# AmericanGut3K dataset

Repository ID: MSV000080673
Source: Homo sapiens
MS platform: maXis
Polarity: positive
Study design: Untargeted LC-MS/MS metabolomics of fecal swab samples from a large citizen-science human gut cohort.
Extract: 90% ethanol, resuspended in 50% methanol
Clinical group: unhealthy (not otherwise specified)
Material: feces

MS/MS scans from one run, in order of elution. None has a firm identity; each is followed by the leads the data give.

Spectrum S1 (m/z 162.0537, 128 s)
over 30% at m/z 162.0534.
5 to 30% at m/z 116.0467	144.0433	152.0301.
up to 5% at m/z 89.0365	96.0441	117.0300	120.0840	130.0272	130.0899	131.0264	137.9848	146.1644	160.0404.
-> Ion formula probably C9H8NO2+. May be an in-source fragment.

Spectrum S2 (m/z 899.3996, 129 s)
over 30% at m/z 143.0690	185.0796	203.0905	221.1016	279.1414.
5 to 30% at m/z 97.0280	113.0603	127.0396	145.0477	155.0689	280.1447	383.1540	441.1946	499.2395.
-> Fragments with one fitting formula: 97.0280 C5H5O2+.

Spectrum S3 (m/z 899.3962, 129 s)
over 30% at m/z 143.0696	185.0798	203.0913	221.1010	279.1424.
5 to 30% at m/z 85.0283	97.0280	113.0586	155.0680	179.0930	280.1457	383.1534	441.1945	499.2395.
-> Fragments with one fitting formula: 143.0696 C7H11O3+, 97.0280 C5H5O2+, 85.0283 C4H5O2+.

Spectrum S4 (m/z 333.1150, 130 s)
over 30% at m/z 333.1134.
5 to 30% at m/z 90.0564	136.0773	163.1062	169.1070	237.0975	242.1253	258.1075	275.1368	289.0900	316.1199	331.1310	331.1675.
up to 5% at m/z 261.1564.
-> Ion formula probably C12H22NaO9+. This scan alone may not settle the call.

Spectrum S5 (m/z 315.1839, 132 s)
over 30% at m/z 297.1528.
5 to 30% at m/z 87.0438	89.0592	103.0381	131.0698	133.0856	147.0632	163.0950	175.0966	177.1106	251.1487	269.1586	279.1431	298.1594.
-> Likely magnesium adduct ion: MgC15H31O3S+. (p = 0.50)

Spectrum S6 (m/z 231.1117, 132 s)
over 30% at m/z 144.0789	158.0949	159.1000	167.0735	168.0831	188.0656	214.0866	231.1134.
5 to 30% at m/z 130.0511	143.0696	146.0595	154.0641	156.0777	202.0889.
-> Fragments with one fitting formula: 158.0949 C11H12N+.

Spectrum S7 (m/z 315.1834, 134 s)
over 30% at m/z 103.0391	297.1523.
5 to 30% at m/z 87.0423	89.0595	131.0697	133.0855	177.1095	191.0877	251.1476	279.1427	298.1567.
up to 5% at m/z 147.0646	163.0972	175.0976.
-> Likely magnesium adduct ion: MgC15H31O3S+. (p = 0.50)

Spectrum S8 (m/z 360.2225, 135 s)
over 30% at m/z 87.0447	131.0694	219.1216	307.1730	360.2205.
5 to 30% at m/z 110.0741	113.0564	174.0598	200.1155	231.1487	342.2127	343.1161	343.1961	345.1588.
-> Precursor loses NH3 to 343.1961.

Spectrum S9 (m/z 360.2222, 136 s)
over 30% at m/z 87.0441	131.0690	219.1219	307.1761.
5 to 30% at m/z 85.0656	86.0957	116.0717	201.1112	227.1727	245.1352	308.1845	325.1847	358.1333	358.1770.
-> Precursor loses H2O + NH3 to 325.1847. Fragments with one fitting formula: 87.0441 C4H7O2+, 86.0957 C5H12N+.

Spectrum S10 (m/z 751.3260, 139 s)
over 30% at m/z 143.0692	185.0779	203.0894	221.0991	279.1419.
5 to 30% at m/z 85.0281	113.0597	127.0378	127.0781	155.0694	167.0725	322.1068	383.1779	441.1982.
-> Fragments with one fitting formula: 113.0597 C6H9O2+, 85.0281 C4H5O2+.

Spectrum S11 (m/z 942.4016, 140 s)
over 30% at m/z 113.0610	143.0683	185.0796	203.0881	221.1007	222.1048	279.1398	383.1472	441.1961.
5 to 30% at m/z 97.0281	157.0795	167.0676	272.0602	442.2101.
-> Fragments with one fitting formula: 97.0281 C5H5O2+.

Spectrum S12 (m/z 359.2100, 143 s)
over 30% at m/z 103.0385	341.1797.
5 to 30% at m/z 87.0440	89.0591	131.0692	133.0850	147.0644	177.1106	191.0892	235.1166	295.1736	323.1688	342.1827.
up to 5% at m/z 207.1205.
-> Likely magnesium adduct ion: MgC17H35O4S+. (p = 0.81)

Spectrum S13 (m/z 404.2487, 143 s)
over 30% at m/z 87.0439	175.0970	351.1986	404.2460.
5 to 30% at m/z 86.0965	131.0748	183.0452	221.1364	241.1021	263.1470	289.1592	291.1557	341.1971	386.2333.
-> Fragments with one fitting formula: 87.0439 C4H7O2+, 86.0965 C5H12N+.

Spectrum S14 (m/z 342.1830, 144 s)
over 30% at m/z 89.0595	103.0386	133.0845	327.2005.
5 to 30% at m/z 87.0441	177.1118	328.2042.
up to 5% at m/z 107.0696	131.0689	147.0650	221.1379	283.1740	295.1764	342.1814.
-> Likely magnesium adduct ion: MgC18H28N3S+. (p = 0.64)

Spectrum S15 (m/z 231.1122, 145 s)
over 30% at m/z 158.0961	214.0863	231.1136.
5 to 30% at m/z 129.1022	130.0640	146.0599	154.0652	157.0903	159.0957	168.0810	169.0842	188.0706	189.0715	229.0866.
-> Precursor loses NH3 to 214.0863. Formula candidates: C13H15N2O2+, score 0.97. The first would be C13H14N2O2 as [M+H]+. Under C13H15N2O2+: fragments: 214.0863 C13H12NO2+, 188.0706 C11H10NO2+, 158.0961 C11H12N+, 154.0652 C11H8N+, 146.0599 C9H8NO+, 130.0640 C9H8N+. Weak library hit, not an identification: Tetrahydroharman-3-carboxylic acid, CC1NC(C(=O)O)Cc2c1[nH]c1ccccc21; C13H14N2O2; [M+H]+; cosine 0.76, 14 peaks.

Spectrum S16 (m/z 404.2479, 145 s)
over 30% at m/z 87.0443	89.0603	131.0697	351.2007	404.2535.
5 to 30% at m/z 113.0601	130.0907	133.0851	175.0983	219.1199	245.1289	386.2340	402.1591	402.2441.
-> Fragments with one fitting formula: 131.0697 C6H11O3+, 87.0443 C4H7O2+.

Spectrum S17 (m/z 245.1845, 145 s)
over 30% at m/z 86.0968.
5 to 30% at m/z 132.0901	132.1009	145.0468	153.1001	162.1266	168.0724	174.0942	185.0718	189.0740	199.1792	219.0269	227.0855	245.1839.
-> Likely formula C12H24N2O3 ([M+H]+, ion C12H25N2O3+). Class: Carboxylic acids and derivatives. (p = 0.86).
Peak assignments: m/z 86.0968 C5H12N+; m/z 132.1009 C6H14NO2+; m/z 162.1266 C11H16N+ (CH9NO3 lost); m/z 199.1792 C11H23N2O+ (CH2O2 lost); m/z 245.1839 C12H25N2O3+ (precursor)
Ranked candidates for C12H24N2O3 [M+H]+: Leucylleucine, CC(C)CC(N)C(=O)NC(CC(C)C)C(=O)O (21%); H-Leu-Ile-OH, CCC(C)C(NC(=O)C(N)CC(C)C)C(=O)O (10%); H-Ile-Leu-OH, CCC(C)C(N)C(=O)NC(CC(C)C)C(=O)O (4%); none of these (65%)

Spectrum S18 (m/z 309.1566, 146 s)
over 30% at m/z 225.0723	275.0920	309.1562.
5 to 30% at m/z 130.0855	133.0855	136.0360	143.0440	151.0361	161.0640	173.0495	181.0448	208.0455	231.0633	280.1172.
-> Fragments with one fitting formula: 133.0855 C6H13O3+.

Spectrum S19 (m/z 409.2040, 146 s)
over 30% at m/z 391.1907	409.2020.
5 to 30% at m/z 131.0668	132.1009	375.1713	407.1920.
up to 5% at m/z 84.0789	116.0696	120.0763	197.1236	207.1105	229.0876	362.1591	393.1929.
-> Fragments with one fitting formula: 116.0696 C5H10NO2+.

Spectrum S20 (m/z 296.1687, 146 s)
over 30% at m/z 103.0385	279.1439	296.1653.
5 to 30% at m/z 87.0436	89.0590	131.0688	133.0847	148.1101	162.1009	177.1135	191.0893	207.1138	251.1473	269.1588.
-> Precursor loses CH3NO to 251.1473. Formula candidates: C12H26NO7+, score 0.81. Under C12H26NO7+: assigned ions: 279.1439 C12H23O7+, 269.1588 C11H25O7+, 251.1473 C11H23O6+, 133.0847 C6H13O3+, 131.0688 C6H11O3+, 103.0385 C4H7O3+, 89.0590 C4H9O2+, 87.0436 C4H7O2+.

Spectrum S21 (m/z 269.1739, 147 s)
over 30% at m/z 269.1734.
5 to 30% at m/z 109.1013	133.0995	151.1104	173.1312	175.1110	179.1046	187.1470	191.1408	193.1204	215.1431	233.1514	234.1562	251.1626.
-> Likely formula C15H24O4 ([M+H]+, ion C15H25O4+). (p = 0.86).
Peak assignments: m/z 109.1013 C8H13+; m/z 151.1104 C10H15O+; m/z 173.1312 C13H17+ (C2H8O4 lost); m/z 175.1110 C12H15O+ (C3H10O3 lost); m/z 187.1470 C14H19+ (CH6O4 lost); m/z 193.1204 C12H17O2+ (C3H8O2 lost); m/z 215.1431 C15H19O+ (3 H2O lost); m/z 233.1514 C15H21O2+ (2 H2O lost); m/z 251.1626 C15H23O3+ (H2O lost); m/z 269.1734 C15H25O4+ (precursor)
Ranked candidates for C15H24O4 [M+H]+: Deoxydihydro-artemisinin, CC1CCC2C(C)C(O)OC3OC4(C)CCC1C32O4 (10%); CC1CCC2C(C)COC3OC4(C)CCC1C32OO4 (3%); none of these (87%)

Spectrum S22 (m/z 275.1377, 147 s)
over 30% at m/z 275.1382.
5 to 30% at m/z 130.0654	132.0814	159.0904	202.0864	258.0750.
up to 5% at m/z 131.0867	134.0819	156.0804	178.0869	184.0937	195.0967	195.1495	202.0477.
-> Ion formula probably C15H19N2O3+. This scan alone may not settle the call.

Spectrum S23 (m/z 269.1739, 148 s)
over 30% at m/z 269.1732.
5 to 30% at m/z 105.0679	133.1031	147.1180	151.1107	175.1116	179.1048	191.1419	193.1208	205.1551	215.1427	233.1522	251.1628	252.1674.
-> Likely formula C15H24O4 ([M+H]+, ion C15H25O4+). (p = 0.85).
Peak assignments: m/z 151.1107 C10H15O+; m/z 175.1116 C12H15O+ (C3H10O3 lost); m/z 179.1048 C11H15O2+ (C4H10O2 lost); m/z 191.1419 C13H19O+ (C2H6O3 lost); m/z 193.1208 C12H17O2+ (C3H8O2 lost); m/z 215.1427 C15H19O+ (3 H2O lost); m/z 233.1522 C15H21O2+ (2 H2O lost); m/z 251.1628 C15H23O3+ (H2O lost); m/z 269.1732 C15H25O4+ (precursor)
Ranked candidates for C15H24O4 [M+H]+: Deoxydihydro-artemisinin, CC1CCC2C(C)C(O)OC3OC4(C)CCC1C32O4 (10%); CC1CCC2C(C)COC3OC4(C)CCC1C32OO4 (3%); none of these (87%)

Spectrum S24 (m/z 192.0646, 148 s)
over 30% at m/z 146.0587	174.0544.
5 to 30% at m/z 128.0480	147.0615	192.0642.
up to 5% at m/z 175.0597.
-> [M+H]+ of C10H9NO3, probably (2-oxo-2,3-dihydro-1H-indol-3-yl)acetic acid, O=C(O)CC1C(O)=Nc2ccccc21. Class: Indoles and derivatives. (p = 0.78).
Peak assignments: m/z 128.0480 C9H6N+ (CH2O2 + H2O lost); m/z 146.0587 C9H8NO+ (CH2O2 lost); m/z 174.0544 C10H8NO2+ (H2O lost); m/z 192.0642 C10H10NO3+ (precursor)
Ranked candidates for C10H9NO3 [M+H]+: (2-oxo-2,3-dihydro-1H-indol-3-yl)acetic acid, O=C(O)CC1C(O)=Nc2ccccc21 (78%); 4-hydroxy-1,2-dihydroquinoline-2-carboxylic acid, O=C(O)C1C=C(O)c2ccccc2N1 (3%); none of these (19%)

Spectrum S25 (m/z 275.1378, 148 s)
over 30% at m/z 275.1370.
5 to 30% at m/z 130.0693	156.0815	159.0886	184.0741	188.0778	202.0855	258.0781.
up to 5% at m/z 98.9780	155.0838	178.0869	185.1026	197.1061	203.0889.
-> Precursor loses C3H9NO2 to 184.0741.

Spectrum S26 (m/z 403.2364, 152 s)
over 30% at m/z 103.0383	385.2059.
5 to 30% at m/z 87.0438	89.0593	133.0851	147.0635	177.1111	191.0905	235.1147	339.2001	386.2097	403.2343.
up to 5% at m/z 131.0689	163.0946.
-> Likely magnesium adduct ion: MgC14H36N4O6Na+. (p = 0.73)

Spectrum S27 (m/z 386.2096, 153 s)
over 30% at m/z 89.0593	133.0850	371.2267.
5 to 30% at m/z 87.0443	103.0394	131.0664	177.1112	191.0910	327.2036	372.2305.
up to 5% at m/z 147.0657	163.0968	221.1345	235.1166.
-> Likely magnesium adduct ion: MgC13H34N2O9+. This scan alone may not settle the call. (p = 0.73)

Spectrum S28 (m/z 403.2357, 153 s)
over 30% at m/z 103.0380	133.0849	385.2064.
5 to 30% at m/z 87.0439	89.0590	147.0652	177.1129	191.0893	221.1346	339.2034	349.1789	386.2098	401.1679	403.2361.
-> Likely magnesium adduct ion: MgC14H36N4O6Na+. (p = 0.73)

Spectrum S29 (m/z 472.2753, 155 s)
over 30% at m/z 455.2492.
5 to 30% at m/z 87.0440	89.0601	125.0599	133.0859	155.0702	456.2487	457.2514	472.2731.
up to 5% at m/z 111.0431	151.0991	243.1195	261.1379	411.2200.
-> Likely formula C20H38O11 ([M+NH4]+, ion C20H42NO11+).
